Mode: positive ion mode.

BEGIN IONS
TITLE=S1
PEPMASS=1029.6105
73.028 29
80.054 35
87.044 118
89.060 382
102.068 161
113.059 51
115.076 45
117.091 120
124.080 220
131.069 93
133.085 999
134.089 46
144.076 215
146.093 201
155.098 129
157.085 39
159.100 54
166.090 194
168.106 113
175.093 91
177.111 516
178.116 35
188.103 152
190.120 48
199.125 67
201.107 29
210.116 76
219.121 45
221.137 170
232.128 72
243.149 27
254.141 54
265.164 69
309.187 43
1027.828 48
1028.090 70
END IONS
Small ions: 117.091 C6H13O2+, 89.060 C4H9O2+, 87.044 C4H7O2+. Formula: undetermined. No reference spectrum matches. RT = 4.9 min

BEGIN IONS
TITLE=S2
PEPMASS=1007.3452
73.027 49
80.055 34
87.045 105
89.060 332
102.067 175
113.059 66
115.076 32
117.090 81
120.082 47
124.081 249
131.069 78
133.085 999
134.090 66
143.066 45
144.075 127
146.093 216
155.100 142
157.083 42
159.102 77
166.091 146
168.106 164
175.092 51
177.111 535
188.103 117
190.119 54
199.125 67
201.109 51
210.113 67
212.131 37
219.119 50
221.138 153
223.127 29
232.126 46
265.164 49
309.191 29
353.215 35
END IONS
Small ions: 113.059 C6H9O2+, 89.060 C4H9O2+. Formula: undetermined. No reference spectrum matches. RT = 4.9 min

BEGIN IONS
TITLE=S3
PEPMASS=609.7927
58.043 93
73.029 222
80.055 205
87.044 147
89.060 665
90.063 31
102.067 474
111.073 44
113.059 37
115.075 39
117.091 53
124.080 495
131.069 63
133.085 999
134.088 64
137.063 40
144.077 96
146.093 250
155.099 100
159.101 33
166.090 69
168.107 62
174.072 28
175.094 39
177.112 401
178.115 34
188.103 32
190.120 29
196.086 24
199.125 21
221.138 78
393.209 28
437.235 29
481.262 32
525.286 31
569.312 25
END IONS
Small ions: 117.091 C6H13O2+, 89.060 C4H9O2+, 87.044 C4H7O2+. Formula: undetermined. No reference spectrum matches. RT = 4.9 min

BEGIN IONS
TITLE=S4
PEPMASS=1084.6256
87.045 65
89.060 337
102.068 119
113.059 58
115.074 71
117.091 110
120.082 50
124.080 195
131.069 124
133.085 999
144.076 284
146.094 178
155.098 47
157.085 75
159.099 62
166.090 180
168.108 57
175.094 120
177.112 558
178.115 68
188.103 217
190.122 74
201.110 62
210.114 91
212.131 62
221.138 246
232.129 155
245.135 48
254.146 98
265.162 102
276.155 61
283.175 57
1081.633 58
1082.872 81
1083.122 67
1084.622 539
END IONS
Small ions: 113.059 C6H9O2+. Formula: undetermined. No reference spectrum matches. RT = 5.0 min

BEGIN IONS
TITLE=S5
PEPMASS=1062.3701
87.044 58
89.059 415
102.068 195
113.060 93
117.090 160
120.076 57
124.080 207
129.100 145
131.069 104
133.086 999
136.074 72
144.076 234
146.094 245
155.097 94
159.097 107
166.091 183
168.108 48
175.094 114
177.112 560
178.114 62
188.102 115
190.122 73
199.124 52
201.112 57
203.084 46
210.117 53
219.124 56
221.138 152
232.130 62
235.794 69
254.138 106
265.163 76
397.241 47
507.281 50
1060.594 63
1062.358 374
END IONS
Small ions: 89.059 C4H9O2+, 87.044 C4H7O2+. Formula: undetermined. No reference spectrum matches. RT = 5.0 min

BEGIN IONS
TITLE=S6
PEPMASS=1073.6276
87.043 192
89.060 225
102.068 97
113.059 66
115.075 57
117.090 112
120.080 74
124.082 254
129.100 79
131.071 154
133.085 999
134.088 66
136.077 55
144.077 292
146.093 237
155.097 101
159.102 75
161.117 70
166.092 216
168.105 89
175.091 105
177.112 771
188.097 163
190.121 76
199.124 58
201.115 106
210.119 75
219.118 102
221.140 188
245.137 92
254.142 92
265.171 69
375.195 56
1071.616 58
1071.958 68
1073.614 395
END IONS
Ion C48H97O25+, likely [M+H]+ of C48H96O25; structure open. Estimated probability 0.76. RT = 5.0 min.
Peak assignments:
1073.614: C48H97O25+ precursor
375.195: C25H27O3+
245.137: C12H21O5+
161.117: C8H17O3+
117.090: C6H13O2+
115.075: C6H11O2+
113.059: C6H9O2+
89.060: C4H9O2+
Candidates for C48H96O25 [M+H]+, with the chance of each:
CC(=O)OCCOCCOCCOCCOCCOCCOCCOCCOCCOCCOCCOCCOCCOCCOCCOCCOCCOCCOCCOCCOCCOCCOCCO 0.17
COC(=O)CCOCCOCCOCCOCCOCCOCCOCCOCCOCCOCCOCCOCCOCCOCCOCCOCCOCCOCCOCCOCCOCCOCCO (in silico) 0.07
something else 0.76

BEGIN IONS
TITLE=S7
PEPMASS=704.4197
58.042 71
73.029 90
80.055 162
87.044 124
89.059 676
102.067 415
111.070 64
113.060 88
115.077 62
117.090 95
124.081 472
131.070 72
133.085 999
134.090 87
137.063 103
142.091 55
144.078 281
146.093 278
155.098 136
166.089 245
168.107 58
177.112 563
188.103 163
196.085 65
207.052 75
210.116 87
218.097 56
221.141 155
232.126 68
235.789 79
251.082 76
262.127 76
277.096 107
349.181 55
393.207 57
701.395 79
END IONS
Small ions: 89.059 C4H9O2+, 87.044 C4H7O2+, 73.029 C3H5O2+. Formula: undetermined. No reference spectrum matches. RT = 5.0 min

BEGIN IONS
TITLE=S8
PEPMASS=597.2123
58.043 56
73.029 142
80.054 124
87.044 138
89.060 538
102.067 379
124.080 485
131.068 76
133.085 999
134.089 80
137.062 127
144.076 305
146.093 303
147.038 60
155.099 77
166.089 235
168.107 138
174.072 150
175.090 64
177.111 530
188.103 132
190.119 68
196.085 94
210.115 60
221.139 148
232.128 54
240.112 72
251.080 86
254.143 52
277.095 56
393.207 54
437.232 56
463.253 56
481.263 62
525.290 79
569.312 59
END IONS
Small ions: 89.060 C4H9O2+, 87.044 C4H7O2+. Formula: undetermined. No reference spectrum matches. RT = 5.0 min

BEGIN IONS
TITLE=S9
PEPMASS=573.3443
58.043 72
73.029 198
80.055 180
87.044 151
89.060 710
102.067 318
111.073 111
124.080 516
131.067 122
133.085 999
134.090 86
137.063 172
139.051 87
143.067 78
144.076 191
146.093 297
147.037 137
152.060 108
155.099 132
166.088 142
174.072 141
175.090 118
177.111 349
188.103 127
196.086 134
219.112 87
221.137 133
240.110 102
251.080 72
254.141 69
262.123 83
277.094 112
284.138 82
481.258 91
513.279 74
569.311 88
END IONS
Small ions: 89.060 C4H9O2+, 87.044 C4H7O2+. Formula: undetermined. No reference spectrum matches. RT = 5.0 min

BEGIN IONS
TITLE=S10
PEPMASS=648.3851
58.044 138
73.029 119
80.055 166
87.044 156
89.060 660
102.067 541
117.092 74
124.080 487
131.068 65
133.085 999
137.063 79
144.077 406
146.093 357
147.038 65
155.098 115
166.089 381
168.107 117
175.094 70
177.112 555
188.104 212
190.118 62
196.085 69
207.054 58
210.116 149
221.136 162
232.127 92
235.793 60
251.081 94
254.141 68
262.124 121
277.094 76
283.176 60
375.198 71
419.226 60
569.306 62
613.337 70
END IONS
Small ions: 89.060 C4H9O2+, 87.044 C4H7O2+. Formula: undetermined. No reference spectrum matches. RT = 5.1 min

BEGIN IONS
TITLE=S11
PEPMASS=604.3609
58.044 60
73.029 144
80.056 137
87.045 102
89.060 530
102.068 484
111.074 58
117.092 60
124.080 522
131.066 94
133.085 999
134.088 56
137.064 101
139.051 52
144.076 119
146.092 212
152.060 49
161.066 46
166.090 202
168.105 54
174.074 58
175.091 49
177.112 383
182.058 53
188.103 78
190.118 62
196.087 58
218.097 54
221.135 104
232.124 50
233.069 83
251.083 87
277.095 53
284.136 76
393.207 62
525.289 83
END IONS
Small ions: 89.060 C4H9O2+. Formula: undetermined. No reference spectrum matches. RT = 5.1 min

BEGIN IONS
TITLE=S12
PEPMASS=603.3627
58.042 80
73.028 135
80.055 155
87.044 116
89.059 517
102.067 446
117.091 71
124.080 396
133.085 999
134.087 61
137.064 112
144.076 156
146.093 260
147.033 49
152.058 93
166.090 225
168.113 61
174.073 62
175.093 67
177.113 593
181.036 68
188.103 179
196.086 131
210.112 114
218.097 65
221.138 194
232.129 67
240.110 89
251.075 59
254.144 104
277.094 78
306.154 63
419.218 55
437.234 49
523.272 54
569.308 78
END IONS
Small ions: 117.091 C6H13O2+, 89.059 C4H9O2+, 87.044 C4H7O2+, 73.028 C3H5O2+. Formula: undetermined. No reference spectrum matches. RT = 5.1 min

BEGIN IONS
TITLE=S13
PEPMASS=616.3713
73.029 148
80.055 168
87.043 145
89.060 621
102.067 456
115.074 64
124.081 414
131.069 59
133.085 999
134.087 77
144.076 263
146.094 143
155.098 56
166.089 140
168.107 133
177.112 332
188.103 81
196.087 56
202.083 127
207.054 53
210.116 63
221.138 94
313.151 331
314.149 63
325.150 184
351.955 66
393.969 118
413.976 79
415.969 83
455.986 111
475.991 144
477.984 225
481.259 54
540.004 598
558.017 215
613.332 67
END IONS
Small ions: 89.060 C4H9O2+, 87.043 C4H7O2+, 73.029 C3H5O2+. Formula: undetermined. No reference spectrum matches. RT = 5.1 min

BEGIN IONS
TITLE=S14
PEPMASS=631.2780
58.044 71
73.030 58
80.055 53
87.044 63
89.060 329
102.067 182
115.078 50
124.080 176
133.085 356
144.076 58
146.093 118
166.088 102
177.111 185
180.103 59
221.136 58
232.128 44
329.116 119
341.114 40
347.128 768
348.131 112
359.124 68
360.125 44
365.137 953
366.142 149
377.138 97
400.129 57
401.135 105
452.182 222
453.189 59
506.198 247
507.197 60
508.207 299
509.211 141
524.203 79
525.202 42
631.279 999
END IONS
Small ions: 89.060 C4H9O2+, 87.044 C4H7O2+. Formula: undetermined. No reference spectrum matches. RT = 5.2 min

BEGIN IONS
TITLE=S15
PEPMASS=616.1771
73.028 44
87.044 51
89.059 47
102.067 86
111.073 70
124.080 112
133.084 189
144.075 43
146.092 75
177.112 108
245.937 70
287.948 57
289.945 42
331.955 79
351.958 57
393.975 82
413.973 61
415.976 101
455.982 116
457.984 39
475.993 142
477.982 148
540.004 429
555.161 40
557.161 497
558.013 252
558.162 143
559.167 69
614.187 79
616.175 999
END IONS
Small ions: 89.059 C4H9O2+, 87.044 C4H7O2+, 73.028 C3H5O2+. Formula: undetermined. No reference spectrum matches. RT = 5.3 min

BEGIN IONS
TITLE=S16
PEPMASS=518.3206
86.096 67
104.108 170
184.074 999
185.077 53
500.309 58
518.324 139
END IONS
Ion C26H49NO7P+, likely [M+H]+ of C26H48NO7P; structure open. Likely class: Glycerophospholipids. Estimated probability 0.89. RT = 5.8 min.
Peak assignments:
518.324: C26H49NO7P+ precursor
184.074: C12H10NO+
86.096: C5H12N+

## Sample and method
Source: Homo sapiens
Mass spectrometer: impact
Study design: Metabolomics of intestinal biopsies from people with inflammatory bowel disease (IBD), sampled at several time points. Runs include blanks, solvent tests, standard mixes and a pooled QC alongside the biopsy samples.
Run details: material: intestinal biopsy; clinical group: inflammatory bowel disease
MassIVE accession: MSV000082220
